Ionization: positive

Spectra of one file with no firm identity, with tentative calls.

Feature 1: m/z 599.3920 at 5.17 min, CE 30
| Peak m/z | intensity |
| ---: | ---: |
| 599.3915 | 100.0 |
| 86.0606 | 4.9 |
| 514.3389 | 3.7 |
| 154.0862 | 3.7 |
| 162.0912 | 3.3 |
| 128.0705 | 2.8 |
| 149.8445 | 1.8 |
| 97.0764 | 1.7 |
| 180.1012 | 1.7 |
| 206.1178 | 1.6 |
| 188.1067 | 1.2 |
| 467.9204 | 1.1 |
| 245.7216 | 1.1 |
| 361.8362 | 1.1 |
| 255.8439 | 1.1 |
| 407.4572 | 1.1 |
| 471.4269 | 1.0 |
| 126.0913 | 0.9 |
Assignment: Small ions: 154.0862 C8H12NO2+, 128.0705 C6H10NO2+, 126.0913 C7H12NO+, 97.0764 C5H9N2+, 86.0606 C4H8NO+. No formula scored well. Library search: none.

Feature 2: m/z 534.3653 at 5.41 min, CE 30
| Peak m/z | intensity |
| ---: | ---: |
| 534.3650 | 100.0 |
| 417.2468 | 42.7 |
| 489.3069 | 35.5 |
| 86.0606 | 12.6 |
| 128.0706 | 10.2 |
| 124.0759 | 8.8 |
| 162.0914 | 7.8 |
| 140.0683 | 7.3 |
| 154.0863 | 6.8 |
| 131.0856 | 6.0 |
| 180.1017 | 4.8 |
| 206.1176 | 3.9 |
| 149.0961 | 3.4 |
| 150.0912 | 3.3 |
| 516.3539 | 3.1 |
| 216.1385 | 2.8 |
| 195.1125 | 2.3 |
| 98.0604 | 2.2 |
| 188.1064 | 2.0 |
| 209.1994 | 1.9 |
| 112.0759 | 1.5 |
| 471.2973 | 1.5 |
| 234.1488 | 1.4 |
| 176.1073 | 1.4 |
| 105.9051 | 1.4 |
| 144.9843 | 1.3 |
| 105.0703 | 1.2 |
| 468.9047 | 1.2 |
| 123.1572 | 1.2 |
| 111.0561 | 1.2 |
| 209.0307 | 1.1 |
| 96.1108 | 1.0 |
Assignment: Small ions: 162.0914 C10H12NO+, 154.0863 C8H12NO2+, 149.0961 C10H13O+, 131.0856 C10H11+, 128.0706 C6H10NO2+, 124.0759 C7H10NO+, 98.0604 C5H8NO+, 86.0606 C4H8NO+. No formula scored well. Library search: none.

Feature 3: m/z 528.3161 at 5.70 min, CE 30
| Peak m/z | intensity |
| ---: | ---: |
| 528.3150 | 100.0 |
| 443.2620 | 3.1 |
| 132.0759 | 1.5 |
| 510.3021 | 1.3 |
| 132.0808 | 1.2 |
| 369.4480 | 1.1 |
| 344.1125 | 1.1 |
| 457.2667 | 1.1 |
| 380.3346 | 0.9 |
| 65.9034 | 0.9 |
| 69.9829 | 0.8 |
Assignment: Ion formula probably C26H43N5NaO5+.

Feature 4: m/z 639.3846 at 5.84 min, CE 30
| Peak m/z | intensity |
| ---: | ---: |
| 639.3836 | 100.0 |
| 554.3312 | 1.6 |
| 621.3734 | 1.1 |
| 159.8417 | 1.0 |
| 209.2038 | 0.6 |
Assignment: Ion formula probably C32H52N6NaO6+. (p = 0.68).
Fragment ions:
639.3836: precursor
621.3734: C32H50N6NaO5+ loss of H2O
554.3312: C28H45N5NaO5+ loss of C4H7NO

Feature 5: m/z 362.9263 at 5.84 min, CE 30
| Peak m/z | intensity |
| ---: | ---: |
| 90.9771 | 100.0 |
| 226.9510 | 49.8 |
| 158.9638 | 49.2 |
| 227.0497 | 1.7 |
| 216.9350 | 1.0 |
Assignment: Likely inorganic or metal-containing ion. (p = 0.80)

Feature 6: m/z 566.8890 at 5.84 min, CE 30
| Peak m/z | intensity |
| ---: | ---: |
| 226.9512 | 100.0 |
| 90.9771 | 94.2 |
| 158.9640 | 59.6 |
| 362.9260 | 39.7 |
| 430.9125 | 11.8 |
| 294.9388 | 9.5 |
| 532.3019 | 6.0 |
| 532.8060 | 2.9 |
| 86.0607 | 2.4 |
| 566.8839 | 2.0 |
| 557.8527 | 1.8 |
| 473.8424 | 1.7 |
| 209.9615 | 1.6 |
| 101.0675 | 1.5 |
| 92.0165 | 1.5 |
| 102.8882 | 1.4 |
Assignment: Likely inorganic or metal-containing ion. (p = 0.80)

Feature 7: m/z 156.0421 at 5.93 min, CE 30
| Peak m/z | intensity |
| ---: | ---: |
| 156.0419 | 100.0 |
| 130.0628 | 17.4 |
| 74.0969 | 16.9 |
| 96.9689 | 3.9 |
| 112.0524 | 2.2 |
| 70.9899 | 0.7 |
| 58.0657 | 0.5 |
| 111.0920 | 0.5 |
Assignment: Losses from the precursor: CO2 to 112.0524, C3H9N to 96.9689. No formula scored well. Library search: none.

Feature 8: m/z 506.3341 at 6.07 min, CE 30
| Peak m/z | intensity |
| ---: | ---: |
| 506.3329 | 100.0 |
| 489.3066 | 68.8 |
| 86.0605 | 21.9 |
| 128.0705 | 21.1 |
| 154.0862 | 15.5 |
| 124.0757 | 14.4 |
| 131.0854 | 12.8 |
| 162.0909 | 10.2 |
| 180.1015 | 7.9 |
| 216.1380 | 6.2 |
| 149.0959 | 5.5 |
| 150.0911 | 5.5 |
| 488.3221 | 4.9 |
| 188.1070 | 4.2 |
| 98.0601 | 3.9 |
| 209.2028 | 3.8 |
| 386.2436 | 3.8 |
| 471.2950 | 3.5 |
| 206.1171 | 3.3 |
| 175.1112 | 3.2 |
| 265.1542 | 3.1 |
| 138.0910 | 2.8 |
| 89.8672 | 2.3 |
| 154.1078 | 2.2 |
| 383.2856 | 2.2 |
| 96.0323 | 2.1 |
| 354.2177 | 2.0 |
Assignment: Small ions: 154.0862 C8H12NO2+, 128.0705 C6H10NO2+, 124.0757 C7H10NO+, 98.0601 C5H8NO+, 86.0605 C4H8NO+. No formula scored well. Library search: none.

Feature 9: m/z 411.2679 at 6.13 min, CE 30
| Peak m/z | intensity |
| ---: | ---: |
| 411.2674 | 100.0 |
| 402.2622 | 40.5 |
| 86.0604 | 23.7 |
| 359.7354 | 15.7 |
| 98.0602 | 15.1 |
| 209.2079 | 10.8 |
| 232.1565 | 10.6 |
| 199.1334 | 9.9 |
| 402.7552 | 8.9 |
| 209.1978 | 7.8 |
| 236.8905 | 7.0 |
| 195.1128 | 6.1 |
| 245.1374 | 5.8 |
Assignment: Small ions: 98.0602 C5H8NO+, 86.0604 C4H8NO+. No formula scored well. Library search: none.

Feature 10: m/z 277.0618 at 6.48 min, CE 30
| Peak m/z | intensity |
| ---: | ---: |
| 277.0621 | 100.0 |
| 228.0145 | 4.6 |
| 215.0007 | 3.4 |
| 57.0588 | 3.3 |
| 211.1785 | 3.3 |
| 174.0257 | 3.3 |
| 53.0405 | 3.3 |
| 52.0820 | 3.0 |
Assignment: The ion is C8H18KN2O4S+. This ion alone may not settle the call.

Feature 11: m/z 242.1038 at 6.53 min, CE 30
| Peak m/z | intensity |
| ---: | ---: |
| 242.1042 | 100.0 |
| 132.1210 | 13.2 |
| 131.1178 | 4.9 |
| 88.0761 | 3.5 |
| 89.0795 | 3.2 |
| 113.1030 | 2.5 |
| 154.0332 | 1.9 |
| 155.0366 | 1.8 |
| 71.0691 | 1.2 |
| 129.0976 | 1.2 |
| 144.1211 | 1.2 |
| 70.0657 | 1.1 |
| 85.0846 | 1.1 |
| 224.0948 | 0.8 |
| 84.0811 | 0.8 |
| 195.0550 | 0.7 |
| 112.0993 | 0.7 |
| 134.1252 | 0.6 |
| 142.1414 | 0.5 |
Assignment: Small ions: 88.0761 C4H10NO+, 84.0811 C5H10N+, 70.0657 C4H8N+. No formula scored well. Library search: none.

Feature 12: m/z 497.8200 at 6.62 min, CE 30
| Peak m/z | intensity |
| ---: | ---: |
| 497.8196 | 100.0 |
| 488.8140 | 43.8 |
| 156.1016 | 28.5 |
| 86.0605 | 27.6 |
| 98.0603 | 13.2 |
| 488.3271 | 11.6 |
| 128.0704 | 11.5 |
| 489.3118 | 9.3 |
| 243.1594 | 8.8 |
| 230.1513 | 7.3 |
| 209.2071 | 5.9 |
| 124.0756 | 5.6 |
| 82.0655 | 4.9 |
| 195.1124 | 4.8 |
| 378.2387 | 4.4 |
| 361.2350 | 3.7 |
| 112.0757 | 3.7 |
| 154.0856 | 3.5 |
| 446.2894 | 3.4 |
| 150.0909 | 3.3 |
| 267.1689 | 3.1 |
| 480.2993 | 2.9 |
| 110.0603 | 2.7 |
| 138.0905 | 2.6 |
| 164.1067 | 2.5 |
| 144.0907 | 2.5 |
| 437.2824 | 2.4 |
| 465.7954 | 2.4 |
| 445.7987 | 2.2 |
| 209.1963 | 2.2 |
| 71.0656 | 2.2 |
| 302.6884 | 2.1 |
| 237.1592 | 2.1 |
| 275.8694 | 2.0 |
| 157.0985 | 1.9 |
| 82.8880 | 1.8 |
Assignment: Small ions: 124.0756 C7H10NO+, 112.0757 C6H10NO+, 110.0603 C6H8NO+, 98.0603 C5H8NO+, 86.0605 C4H8NO+, 82.0655 C5H8N+. No formula scored well. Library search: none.

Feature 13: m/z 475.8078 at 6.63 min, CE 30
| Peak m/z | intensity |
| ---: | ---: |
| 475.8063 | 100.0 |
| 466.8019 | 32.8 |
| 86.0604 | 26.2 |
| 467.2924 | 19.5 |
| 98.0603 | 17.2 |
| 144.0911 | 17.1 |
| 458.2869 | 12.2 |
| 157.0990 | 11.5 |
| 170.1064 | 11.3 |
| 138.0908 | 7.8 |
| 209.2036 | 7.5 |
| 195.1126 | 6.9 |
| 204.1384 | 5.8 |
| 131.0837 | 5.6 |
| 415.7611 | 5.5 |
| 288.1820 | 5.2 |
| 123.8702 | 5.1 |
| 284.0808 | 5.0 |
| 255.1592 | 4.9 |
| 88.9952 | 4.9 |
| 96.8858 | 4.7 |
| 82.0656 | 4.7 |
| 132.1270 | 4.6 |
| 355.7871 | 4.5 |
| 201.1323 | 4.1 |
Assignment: Small ions: 98.0603 C5H8NO+, 86.0604 C4H8NO+, 82.0656 C5H8N+. No formula scored well. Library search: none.

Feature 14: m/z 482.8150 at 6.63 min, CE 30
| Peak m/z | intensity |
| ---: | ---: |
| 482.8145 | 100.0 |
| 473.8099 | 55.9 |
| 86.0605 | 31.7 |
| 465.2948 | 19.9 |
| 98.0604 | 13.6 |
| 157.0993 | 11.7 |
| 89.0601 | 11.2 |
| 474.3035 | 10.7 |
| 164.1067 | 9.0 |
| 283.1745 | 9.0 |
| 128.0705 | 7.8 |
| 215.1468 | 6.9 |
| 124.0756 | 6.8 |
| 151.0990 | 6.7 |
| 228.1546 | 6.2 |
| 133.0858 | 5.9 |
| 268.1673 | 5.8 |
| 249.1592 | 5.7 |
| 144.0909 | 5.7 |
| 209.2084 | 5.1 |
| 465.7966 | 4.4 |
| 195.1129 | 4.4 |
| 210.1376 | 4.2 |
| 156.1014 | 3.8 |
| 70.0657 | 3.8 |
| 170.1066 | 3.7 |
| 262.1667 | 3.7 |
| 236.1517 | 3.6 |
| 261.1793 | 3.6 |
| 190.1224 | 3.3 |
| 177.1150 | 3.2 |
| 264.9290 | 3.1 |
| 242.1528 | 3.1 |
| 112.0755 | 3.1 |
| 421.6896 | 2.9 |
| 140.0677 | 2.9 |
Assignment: Small ions: 133.0858 C6H13O3+, 128.0705 C6H10NO2+, 124.0756 C7H10NO+, 98.0604 C5H8NO+, 89.0601 C4H9O2+, 86.0605 C4H8NO+, 70.0657 C4H8N+. Possible markers: 89.0601 (polyethylene glycol unit). No formula scored well. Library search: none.

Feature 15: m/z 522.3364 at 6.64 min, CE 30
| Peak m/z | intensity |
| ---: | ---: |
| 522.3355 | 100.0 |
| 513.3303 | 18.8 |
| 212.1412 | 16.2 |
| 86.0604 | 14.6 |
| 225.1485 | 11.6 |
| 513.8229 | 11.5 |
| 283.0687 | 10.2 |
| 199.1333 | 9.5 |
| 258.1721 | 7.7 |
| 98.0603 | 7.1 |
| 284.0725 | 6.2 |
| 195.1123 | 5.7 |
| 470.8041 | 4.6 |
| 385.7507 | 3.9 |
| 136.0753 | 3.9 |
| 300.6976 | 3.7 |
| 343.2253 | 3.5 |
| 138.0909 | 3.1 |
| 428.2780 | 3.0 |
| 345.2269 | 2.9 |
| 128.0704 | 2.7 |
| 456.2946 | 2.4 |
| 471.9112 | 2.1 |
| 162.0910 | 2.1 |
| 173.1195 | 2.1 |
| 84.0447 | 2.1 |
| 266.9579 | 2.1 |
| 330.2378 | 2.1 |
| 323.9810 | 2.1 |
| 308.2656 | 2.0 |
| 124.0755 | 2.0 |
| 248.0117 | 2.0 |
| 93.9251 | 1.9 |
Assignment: Small ions: 98.0603 C5H8NO+, 86.0604 C4H8NO+, 84.0447 C4H6NO+. No formula scored well. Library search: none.

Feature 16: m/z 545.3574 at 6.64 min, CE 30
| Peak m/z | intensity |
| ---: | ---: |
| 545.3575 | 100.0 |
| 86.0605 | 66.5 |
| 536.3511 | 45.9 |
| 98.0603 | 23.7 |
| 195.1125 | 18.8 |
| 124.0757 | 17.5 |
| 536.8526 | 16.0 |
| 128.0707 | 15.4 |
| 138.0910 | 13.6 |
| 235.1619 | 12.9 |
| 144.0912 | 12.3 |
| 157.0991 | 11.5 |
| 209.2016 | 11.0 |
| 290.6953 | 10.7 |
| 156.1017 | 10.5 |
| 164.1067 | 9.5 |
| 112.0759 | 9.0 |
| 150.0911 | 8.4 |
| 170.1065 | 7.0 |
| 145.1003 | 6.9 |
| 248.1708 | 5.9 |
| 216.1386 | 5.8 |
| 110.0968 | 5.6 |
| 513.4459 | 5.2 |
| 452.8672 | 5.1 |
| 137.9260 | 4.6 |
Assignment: Small ions: 128.0707 C6H10NO2+, 124.0757 C7H10NO+, 112.0759 C6H10NO+, 110.0968 C7H12N+, 98.0603 C5H8NO+, 86.0605 C4H8NO+. No formula scored well. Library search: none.
